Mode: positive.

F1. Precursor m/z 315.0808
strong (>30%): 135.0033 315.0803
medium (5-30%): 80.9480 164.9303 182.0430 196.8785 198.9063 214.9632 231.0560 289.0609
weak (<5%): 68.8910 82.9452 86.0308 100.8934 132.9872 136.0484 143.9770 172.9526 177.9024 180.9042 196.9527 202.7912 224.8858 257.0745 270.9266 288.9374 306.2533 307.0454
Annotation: [M+Na]+ of C10H16N2O8, probably EDTA, O=C(O)CN(CCN(CC(=O)O)CC(=O)O)CC(=O)O. Class: Carboxylic acids and derivatives. (p = 0.78). Observed at 46 s.
Chance of each structure for C10H16N2O8 [M+Na]+: EDTA, O=C(O)CN(CCN(CC(=O)O)CC(=O)O)CC(=O)O, p=0.78 | O=CC(O)N(CCN(CC(=O)O)CC(=O)O)CC(=O)O, p=0.05 | CC(=O)ON(CCN(CC(=O)O)CC(=O)O)CC(=O)O, p=0.04 | O=COCN(CCN(CC(=O)O)CC(=O)O)CC(=O)O, p=0.03 | not listed, p=0.10
Annotated peaks: 135.0033 = C2H3N2O5+ | 182.0430 = C6H9NNaO4+ | 315.0803 = precursor

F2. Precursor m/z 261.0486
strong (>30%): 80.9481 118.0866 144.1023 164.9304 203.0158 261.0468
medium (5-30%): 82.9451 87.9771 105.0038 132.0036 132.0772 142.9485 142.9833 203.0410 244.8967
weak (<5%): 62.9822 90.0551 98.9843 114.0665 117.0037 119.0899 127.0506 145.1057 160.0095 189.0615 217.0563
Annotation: Best ion formula, uncertain: C7H14KN2O6+. Another ion of the same compound would help confirm this. Much of the strong signal is not assigned to this ion. Observed at 40 s.

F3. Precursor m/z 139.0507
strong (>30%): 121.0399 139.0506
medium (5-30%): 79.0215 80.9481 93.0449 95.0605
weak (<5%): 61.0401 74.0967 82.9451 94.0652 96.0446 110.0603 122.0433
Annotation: [M+H]+ of C6H6N2O2, probably Urocanic acid, O=C(O)C=Cc1cnc[nH]1. (p = 0.84). Observed at 42 s.
Chance of each structure for C6H6N2O2 [M+H]+: Urocanic acid, O=C(O)C=Cc1cnc[nH]1, p=0.84 | not listed, p=0.16
Annotated peaks: 93.0449 = C5H5N2+ | 95.0605 = C5H7N2+ | 121.0399 = C6H5N2O+ | 139.0506 = precursor

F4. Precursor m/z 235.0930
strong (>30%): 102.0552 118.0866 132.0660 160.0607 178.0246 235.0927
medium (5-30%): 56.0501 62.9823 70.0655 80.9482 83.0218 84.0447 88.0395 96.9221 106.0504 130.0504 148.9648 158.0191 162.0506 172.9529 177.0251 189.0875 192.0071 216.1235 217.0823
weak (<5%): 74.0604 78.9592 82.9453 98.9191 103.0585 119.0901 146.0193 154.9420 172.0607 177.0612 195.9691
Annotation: Tentatively Ethylenediaminetriacetic acid, O=C(O)CNCCN(CC(=O)O)CC(=O)O or a related isomer (C8H14N2O6, [M+H]+). Class: Carboxylic acids and derivatives. (p = 0.50). Observed at 41 s.
Chance of each structure for C8H14N2O6 [M+H]+: Ethylenediaminetriacetic acid, O=C(O)CNCCN(CC(=O)O)CC(=O)O, p=0.41 | not listed, p=0.59
Annotated peaks: 56.0501 = C3H6N+ | 70.0655 = C4H8N+ | 84.0447 = C4H6NO+ | 88.0395 = C3H6NO2+ | 102.0552 = C4H8NO2+ | 106.0504 = C3H8NO3+ | 118.0866 = C5H12NO2+ | 130.0504 = C5H8NO3+ | 132.0660 = C5H10NO3+ | 160.0607 = C6H10NO4+ | 172.0607 = C7H10NO4+ | 189.0875 = C7H13N2O4+ | 217.0823 = C8H13N2O5+ | 235.0927 = precursor

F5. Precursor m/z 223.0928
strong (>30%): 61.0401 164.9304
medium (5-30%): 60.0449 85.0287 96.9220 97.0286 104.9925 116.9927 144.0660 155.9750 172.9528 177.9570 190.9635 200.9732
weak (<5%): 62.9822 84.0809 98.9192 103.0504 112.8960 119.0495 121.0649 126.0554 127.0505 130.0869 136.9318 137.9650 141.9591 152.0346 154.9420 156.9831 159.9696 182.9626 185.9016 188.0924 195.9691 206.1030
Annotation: Likely formula C7H14N2O6 ([M+H]+, ion C7H15N2O6+). Much of the strong signal is not assigned to this ion. Observed at 47 s.

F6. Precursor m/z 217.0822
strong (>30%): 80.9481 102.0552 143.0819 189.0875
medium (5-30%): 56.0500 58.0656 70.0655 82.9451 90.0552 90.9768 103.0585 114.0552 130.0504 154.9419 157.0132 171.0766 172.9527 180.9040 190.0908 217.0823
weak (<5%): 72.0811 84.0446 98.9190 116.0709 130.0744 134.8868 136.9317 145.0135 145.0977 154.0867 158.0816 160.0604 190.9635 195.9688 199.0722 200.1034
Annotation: Likely formula C8H12N2O5 ([M+H]+, ion C8H13N2O5+). Class: Carboxylic acids and derivatives. (p = 0.81). Observed at 44 s.
Chance of each structure: Ethylenediaminetriacetic acid, O=C(O)CNCCN(CC(=O)O)CC(=O)O as [M+H-H2O]+, p=0.06 | 2-[4-(carboxymethyl)-3-oxopiperazin-1-yl]acetic acid, O=C(O)CN1CCN(CC(=O)O)C(=O)C1 as [M+H]+, p=0.04 | not listed, p=0.90
Annotated peaks: 56.0500 = C3H6N+ | 58.0656 = C3H8N+ | 70.0655 = C4H8N+ | 90.0552 = C3H8NO2+ | 102.0552 = C4H8NO2+ | 114.0552 = C5H8NO2+ | 130.0504 = C5H8NO3+ | 143.0819 = C6H11N2O2+ | 157.0132 = C6H5O5+ | 158.0816 = C7H12NO3+ | 171.0766 = C7H11N2O3+ | 189.0875 = C7H13N2O4+ | 217.0823 = precursor

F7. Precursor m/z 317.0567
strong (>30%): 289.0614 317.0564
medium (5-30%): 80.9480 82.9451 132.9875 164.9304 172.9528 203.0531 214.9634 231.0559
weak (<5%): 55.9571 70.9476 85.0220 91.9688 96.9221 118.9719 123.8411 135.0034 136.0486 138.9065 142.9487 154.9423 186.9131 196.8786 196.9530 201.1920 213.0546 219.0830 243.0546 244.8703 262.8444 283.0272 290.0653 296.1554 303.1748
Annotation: Losses from the precursor: CO to 289.0614, C3H2O3 to 231.0559. Observed at 45 s.

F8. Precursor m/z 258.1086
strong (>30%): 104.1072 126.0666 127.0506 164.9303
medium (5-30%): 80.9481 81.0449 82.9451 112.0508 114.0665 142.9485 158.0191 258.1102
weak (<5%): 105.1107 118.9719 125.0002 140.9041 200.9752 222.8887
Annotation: Best ion formula, uncertain: C10H16N3O5+. (p = 0.53). Observed at 42 s.
Chance of each structure for C10H15N3O5 [M+H]+: 5-Methylcytidine, Cc1cn(C2OC(CO)C(O)C2O)c(=O)nc1N, p=0.30 | Cc1c(C(N)=O)ncn1C1OC(CO)C(O)C1O, p=0.04 | not listed, p=0.66
Annotated peaks: 81.0449 = C4H5N2+ | 112.0508 = C4H6N3O+ | 114.0665 = C4H8N3O+ | 126.0666 = C5H8N3O+ | 127.0506 = C5H7N2O2+ | 158.0191 = C4H4N3O4+ | 258.1102 = precursor

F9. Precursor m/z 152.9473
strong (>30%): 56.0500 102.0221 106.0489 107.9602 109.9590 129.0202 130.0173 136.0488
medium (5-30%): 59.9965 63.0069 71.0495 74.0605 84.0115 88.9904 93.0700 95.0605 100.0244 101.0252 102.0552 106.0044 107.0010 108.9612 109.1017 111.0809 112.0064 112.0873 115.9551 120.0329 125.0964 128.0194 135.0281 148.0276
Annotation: No confident match or formula. Observed at 47 s.

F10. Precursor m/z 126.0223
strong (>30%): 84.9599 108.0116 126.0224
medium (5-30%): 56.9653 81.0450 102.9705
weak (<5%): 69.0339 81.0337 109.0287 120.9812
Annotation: Ion formula C2H8NO3S+; adduct and structure open. Much of the strong signal is not assigned to this ion. Observed at 40 s.

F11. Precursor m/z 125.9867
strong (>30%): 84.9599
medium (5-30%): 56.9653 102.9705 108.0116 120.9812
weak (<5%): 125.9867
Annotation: Probably not a sample metabolite as such: calcium adduct ion, CaC3H4NO2+. (p = 0.65). Observed at 48 s.

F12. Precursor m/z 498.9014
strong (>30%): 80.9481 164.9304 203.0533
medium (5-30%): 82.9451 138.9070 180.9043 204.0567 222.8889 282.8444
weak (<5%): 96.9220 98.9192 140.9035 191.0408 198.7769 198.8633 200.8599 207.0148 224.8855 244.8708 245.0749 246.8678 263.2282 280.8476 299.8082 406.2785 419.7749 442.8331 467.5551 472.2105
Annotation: Reads as inorganic or metal-containing ion. (p = 0.80). Observed at 38 s.

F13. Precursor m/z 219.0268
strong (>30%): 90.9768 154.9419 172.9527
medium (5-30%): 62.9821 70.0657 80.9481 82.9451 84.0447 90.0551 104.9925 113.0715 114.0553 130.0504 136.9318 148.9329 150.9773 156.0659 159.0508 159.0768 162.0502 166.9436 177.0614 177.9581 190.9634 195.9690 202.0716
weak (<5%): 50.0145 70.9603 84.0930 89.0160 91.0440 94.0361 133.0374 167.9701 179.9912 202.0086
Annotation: Reads as inorganic or metal-containing ion. (p = 0.80). Observed at 47 s.

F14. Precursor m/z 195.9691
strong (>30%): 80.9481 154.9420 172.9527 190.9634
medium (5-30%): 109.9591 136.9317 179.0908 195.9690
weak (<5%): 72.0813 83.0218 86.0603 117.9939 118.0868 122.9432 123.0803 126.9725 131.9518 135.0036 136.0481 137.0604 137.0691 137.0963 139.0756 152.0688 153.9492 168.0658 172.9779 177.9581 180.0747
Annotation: Reads as inorganic or metal-containing ion. (p = 0.80). Observed at 46 s.

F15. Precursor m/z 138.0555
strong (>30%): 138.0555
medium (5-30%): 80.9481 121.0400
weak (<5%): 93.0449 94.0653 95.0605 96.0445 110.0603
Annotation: Best ion formula, uncertain: C7H8NO2+. Observed at 40 s.

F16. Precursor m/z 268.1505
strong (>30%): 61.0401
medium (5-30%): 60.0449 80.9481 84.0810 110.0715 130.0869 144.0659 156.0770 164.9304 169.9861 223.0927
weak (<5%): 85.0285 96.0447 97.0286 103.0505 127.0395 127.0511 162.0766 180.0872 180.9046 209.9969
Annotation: Tentative formulas, best first: C9H22N3O6+, score 0.28. Losses from the precursor: C2H7N to 223.0927. Low-mass fragments fit 144.0659 C6H10NO3+, 130.0869 C6H12NO2+, 84.0810 C5H10N+, 60.0449 C2H6NO+. Observed at 43 s.

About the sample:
Organism or sample type: Rattus norvegicus
Acquired on: Q Exactive
Sex: male
Project: Nicotine Feeding Response Metabolomics
